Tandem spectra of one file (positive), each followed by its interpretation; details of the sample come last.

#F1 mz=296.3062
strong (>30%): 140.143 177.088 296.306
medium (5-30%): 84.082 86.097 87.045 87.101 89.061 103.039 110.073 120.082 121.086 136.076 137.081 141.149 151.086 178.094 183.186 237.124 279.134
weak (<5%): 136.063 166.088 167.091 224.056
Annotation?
Low-mass fragments fit 140.143 C9H18N+, 86.097 C5H12N+. Often a marker: 86.097 (leucine or isoleucine immonium); isomers are possible. tR 81 s.

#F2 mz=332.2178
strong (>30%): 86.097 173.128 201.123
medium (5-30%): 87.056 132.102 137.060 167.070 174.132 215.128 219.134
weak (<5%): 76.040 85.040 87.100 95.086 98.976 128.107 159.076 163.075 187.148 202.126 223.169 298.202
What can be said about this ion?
Ion C15H30N3O5+, likely [M+H]+ of C15H29N3O5; structure open. tR 139 s.
Peaks:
  m/z 76.040 C2H6NO2+
  m/z 86.097 C5H12N+
  m/z 87.056 C3H7N2O+
  m/z 128.107 C7H14NO+
  m/z 132.102 C6H14NO2+
  m/z 137.060 C8H9O2+ (loss of C7H21N3O3)
  m/z 159.076 C6H11N2O3+ (loss of C9H19NO2)
  m/z 163.075 C10H11O2+ (loss of C5H19N3O3)
  m/z 167.070 C9H11O3+ (loss of C6H19N3O2)
  m/z 173.128 C8H17N2O2+ (loss of C7H13NO3)
  m/z 201.123 C9H17N2O3+ (loss of C6H13NO2)
  m/z 215.128 C11H19O4+ (loss of C4H11N3O)
  m/z 219.134 C9H19N2O4+ (loss of C6H11NO)
  m/z 223.169 C14H23O2+ (loss of CH7N3O3)

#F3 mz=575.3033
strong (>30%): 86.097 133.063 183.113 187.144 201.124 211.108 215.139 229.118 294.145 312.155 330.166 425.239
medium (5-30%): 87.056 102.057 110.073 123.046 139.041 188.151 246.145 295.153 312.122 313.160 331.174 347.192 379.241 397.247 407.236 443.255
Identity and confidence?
Tentative composition C24H43N6O10+. tR 98 s.
Peaks:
  m/z 86.097 C5H12N+
  m/z 87.056 C3H7N2O+
  m/z 133.063 C7H7N3+•
  m/z 183.113 C9H15N2O2+
  m/z 187.144 C9H19N2O2+
  m/z 188.151 C7H18N5O+
  m/z 201.124 C9H17N2O3+
  m/z 211.108 C10H15N2O3+
  m/z 215.139 C10H19N2O3+
  m/z 229.118 C10H17N2O4+
  m/z 246.145 C10H20N3O4+
  m/z 294.145 C14H20N3O4+
  m/z 312.155 C14H22N3O5+
  m/z 330.166 C14H24N3O6+
  m/z 347.192 C14H27N4O6+

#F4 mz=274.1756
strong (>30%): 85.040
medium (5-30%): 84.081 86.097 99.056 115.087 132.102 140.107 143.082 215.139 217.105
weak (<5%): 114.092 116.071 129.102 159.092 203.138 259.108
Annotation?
Low-mass fragments fit 143.082 C6H11N2O2+, 115.087 C5H11N2O+, 99.056 C4H7N2O+, 86.097 C5H12N+, 85.040 C3H5N2O+, 84.081 C5H10N+. Candidate ion formulas, none certain: C12H24N3O4+ (score 0.32, explains 92%). tR 65 s.

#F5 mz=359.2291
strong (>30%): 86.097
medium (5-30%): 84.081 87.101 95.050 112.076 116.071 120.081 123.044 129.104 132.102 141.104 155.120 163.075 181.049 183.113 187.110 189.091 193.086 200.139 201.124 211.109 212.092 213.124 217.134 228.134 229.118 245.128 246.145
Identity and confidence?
[M+H]+ of C16H30N4O5; a weak lead is Leu-Asn-Ile, CCC(C)C(NC(=O)C(CC(N)=O)NC(=O)C(N)CC(C)C)C(=O)O or something close to it. tR 134 s.
Structure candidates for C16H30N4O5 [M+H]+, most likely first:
  Leu-Asn-Ile, CCC(C)C(NC(=O)C(CC(N)=O)NC(=O)C(N)CC(C)C)C(=O)O (0.16)
  Ile-Asn-Ile, CCC(C)C(N)C(=O)NC(CC(N)=O)C(=O)NC(C(=O)O)C(C)CC (0.12)
  Ile-Asn-Leu, CCC(C)C(N)C(=O)NC(CC(N)=O)C(=O)NC(CC(C)C)C(=O)O (0.07)
  Leu-Asn-Leu, CC(C)CC(N)C(=O)NC(CC(N)=O)C(=O)NC(CC(C)C)C(=O)O (0.06)
  not listed (0.59)
Peaks:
  m/z 84.081 C5H10N+
  m/z 86.097 C5H12N+
  m/z 95.050 C6H7O+
  m/z 112.076 C6H10NO+
  m/z 116.071 C5H10NO2+
  m/z 120.081 C8H10N+
  m/z 123.044 C7H7O2+
  m/z 132.102 C6H14NO2+
  m/z 163.075 C10H11O2+ (loss of C6H20N4O3)
  m/z 181.049 C9H9O4+ (loss of C7H22N4O)
  m/z 183.113 C9H15N2O2+ (loss of C7H16N2O3)
  m/z 189.091 C12H13O2+ (loss of C4H18N4O3)
  m/z 193.086 C11H13O3+ (loss of C5H18N4O2)
  m/z 200.139 C9H18N3O2+ (loss of C7H13NO3)
  m/z 201.124 C9H17N2O3+ (loss of C7H14N2O2)
  m/z 211.109 C10H15N2O3+ (loss of C6H16N2O2)
  m/z 212.092 C10H14NO4+ (loss of C6H17N3O)
  m/z 213.124 C10H17N2O3+ (loss of C6H14N2O2)
  m/z 217.134 C13H17N2O+ (loss of C3H14N2O4)
  m/z 228.134 C10H18N3O3+ (loss of C6H13NO2)
  m/z 229.118 C10H17N2O4+ (loss of C6H14N2O)
  m/z 245.128 C14H17N2O2+ (loss of C2H14N2O3)
  m/z 246.145 C10H20N3O4+ (loss of C6H11NO)

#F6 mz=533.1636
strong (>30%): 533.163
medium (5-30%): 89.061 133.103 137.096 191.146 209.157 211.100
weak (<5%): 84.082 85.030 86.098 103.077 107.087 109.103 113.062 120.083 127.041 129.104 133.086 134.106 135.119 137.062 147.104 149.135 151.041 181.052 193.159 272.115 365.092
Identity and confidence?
Low-mass fragments fit 137.096 C9H13O+, 133.086 C6H13O3+. Often a marker: 133.086 (polyethylene glycol unit); isomers are possible. tR 158 s.

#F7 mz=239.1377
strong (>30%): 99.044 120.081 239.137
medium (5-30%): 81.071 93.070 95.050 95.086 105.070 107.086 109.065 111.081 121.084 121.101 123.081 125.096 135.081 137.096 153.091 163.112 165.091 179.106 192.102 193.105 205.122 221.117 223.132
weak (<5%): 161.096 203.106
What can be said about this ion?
Low-mass fragments fit 135.081 C9H11O+, 121.101 C9H13+, 120.081 C8H10N+, 111.081 C7H11O+, 109.065 C7H9O+, 107.086 C8H11+, 105.070 C8H9+, 99.044 C5H7O2+, 95.086 C7H11+, 95.050 C6H7O+, 93.070 C7H9+, 81.071 C6H9+. Often a marker: 120.081 (phenylalanine immonium); isomers are possible. tR 147 s.

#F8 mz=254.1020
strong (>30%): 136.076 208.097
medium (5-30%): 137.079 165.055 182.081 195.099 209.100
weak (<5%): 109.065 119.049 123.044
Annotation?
Likely N-Lactoyl-tyrosine (N-Lac-Tyr), CC(O)C(=O)NC(Cc1ccc(O)cc1)C(=O)O (C12H15NO5, [M+H]+). Class: Carboxylic acids and derivatives. tR 100 s.
Structure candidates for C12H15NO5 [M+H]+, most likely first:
  N-Lactoyl-tyrosine (N-Lac-Tyr), CC(O)C(=O)NC(Cc1ccc(O)cc1)C(=O)O (0.87)
  not listed (0.13)
Peaks:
  m/z 119.049 C8H7O+ (loss of C4H9NO4)
  m/z 136.076 C8H10NO+ tyrosine immonium
  m/z 165.055 C9H9O3+ (loss of C3H7NO2)
  m/z 182.081 C9H12NO3+ (loss of C3H4O2)
  m/z 208.097 C11H14NO3+ (loss of CH2O2)

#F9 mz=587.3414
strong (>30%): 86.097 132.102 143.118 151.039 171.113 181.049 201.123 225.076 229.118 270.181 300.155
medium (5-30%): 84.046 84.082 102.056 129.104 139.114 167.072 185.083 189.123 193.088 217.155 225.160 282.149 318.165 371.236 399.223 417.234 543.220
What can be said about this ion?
Tentative composition C26H47N6O9+. tR 156 s.
Peaks:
  m/z 86.097 C5H12N+
  m/z 132.102 C6H14NO2+
  m/z 143.118 C7H15N2O+
  m/z 151.039 C8H7O3+
  m/z 167.072 C12H9N+•
  m/z 171.113 C8H15N2O2+
  m/z 181.049 C9H9O4+
  m/z 185.083 C10H9N4+
  m/z 189.123 C8H17N2O3+
  m/z 193.088 C14H11N+•
  m/z 201.123 C9H17N2O3+
  m/z 217.155 C10H21N2O3+
  m/z 225.076 C11H13O5+
  m/z 225.160 C12H21N2O2+
  m/z 229.118 C10H17N2O4+
  m/z 270.181 C13H24N3O3+
  m/z 282.149 C18H20NO2+
  m/z 300.155 C13H22N3O5+
  m/z 318.165 C13H24N3O6+
  m/z 399.223 C18H31N4O6+ (loss of C8H16N2O3)
  m/z 417.234 C18H33N4O7+ (loss of C8H14N2O2)

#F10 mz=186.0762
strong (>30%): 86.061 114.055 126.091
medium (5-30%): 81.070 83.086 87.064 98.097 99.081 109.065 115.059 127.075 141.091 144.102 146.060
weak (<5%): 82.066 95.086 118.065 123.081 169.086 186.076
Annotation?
Tentative composition C8H12NO4+. tR 54 s.
Peaks:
  m/z 81.070 C6H9+ (loss of C2H3NO4)
  m/z 82.066 C5H8N+ (loss of C3H4O4)
  m/z 83.086 C6H11+ (loss of C2HNO4)
  m/z 86.061 C4H8NO+ (loss of C4H4O3)
  m/z 98.097 C6H12N+ (loss of C2O4)
  m/z 99.081 C6H11O+ (loss of C2HNO3)
  m/z 109.065 C7H9O+ (loss of CH3NO3)
  m/z 114.055 C5H8NO2+ (loss of C3H4O2)
  m/z 127.075 C7H11O2+ (loss of CHNO2)
  m/z 186.076 C8H12NO4+ (precursor)

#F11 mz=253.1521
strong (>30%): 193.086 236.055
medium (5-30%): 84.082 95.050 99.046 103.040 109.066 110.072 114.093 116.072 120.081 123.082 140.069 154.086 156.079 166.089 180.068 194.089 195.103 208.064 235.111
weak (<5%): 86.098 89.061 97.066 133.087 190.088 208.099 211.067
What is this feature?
No annotation. tR 72 s.

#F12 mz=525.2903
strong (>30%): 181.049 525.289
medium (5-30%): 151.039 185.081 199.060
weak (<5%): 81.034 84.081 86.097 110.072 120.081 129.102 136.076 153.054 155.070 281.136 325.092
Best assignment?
Tentative composition C22H46NaO12+. Another ion of the same compound would help confirm this. tR 146 s.
Peaks:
  m/z 151.039 C8H7O3+
  m/z 153.054 C8H9O3+
  m/z 155.070 C8H11O3+
  m/z 181.049 C9H9O4+
  m/z 185.081 C9H13O4+
  m/z 199.060 C9H11O5+
  m/z 525.289 C22H46NaO12+ (precursor)

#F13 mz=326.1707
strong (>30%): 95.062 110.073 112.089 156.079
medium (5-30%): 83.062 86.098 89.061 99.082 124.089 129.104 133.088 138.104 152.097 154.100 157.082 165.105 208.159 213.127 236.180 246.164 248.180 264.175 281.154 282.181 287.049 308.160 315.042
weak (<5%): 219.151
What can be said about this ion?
Precursor loses H2O to 308.160, CO2 to 282.181. tR 82 s.

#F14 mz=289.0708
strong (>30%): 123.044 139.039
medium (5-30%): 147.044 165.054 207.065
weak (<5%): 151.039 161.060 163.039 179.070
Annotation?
Ion C15H13O6+, likely [M+H]+ of C15H12O6; structure open. Class: Flavonoids. tR 103 s.
Structure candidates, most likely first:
  O=C1C=CC(C2Oc3cc(O)cc(O)c3CC2O)=CC1=O as [M+H]+ (0.18)
  Epigallocatechin, Oc1cc(O)c2c(c1)OC(c1cc(O)c(O)c(O)c1)C(O)C2 as [M+H-H2O]+ (0.05)
  Oc1ccc2c(c1)OC1c3c(O)cc(O)cc3OC2C1O as [M+H]+ (0.03)
  not listed (0.74)
Peaks:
  m/z 123.044 C7H7O2+ (loss of C8H6O4)
  m/z 139.039 C7H7O3+ (loss of C8H6O3)
  m/z 147.044 C9H7O2+ (loss of C6H6O4)
  m/z 161.060 C10H9O2+ (loss of C5H4O4)
  m/z 163.039 C9H7O3+ (loss of C6H6O3)
  m/z 165.054 C9H9O3+ (loss of C6H4O3)
  m/z 207.065 C11H11O4+ (loss of C4H2O2)

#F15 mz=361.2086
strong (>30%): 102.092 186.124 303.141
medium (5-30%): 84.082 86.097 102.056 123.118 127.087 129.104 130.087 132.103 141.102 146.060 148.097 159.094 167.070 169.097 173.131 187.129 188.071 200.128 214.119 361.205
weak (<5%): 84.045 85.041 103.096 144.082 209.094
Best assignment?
Low-mass fragments fit 169.097 C8H13N2O2+, 148.097 C6H14NO3+, 130.087 C6H12NO2+, 127.087 C6H11N2O+, 102.092 C5H12NO+, 86.097 C5H12N+. Often a marker: 86.097 (leucine or isoleucine immonium); isomers are possible. tR 86 s.

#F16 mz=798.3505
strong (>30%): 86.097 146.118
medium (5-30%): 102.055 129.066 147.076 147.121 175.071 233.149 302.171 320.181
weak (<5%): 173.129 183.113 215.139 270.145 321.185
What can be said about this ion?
Low-mass fragments fit 147.076 C5H11N2O3+, 129.066 C5H9N2O2+, 102.055 C4H8NO2+, 86.097 C5H12N+. Often a marker: 86.097 (leucine or isoleucine immonium); isomers are possible. tR 107 s.

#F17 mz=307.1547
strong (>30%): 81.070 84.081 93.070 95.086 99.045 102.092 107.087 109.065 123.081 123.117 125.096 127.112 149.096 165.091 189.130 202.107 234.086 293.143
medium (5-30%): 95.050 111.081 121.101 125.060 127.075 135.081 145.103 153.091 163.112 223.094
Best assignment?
Precursor loses C6H10O5 to 145.103. Low-mass fragments fit 135.081 C9H11O+, 127.112 C8H15O+, 127.075 C7H11O2+, 125.060 C7H9O2+, 123.117 C9H15+, 121.101 C9H13+, 111.081 C7H11O+, 109.065 C7H9O+, 102.092 C5H12NO+, 99.045 C5H7O2+, 95.086 C7H11+, 95.050 C6H7O+, 93.070 C7H9+, 84.081 C5H10N+, 81.070 C6H9+. Often a marker: 84.081 (lysine or pipecolate immonium); isomers are possible. tR 138 s.

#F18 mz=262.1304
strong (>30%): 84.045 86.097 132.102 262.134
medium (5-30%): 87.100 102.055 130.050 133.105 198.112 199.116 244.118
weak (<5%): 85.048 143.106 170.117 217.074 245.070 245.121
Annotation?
Ion C11H20NO6+, likely [M+H]+ of C11H19NO6; structure open. Class: Carboxylic acids and derivatives. tR 60 s.
Peaks:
  m/z 84.045 C4H6NO+ (loss of C7H14O5)
  m/z 86.097 C5H12N+ (loss of C6H8O6)
  m/z 102.055 C4H8NO2+ (loss of C7H12O4)
  m/z 130.050 C5H8NO3+ (loss of C6H12O3)
  m/z 132.102 C6H14NO2+ (loss of C5H6O4)
  m/z 170.117 C9H16NO2+ (loss of C2H4O4)
  m/z 198.112 C10H16NO3+ (loss of CH2O2 + H2O)
  m/z 244.118 C11H18NO5+ (loss of H2O)

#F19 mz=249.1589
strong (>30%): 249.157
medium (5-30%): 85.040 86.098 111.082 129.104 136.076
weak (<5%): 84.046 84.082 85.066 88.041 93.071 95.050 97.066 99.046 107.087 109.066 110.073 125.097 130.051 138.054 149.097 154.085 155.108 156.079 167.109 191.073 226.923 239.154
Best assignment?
Tentative composition C12H22N2NaO2+. A better scan would help confirm this. tR 79 s.

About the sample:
Study organism: Homo sapiens
Acquired on: Q Exactive
Preparation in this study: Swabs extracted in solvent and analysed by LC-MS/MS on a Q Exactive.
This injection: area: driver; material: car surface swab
Data set: MS Group 3 through 3
Tags: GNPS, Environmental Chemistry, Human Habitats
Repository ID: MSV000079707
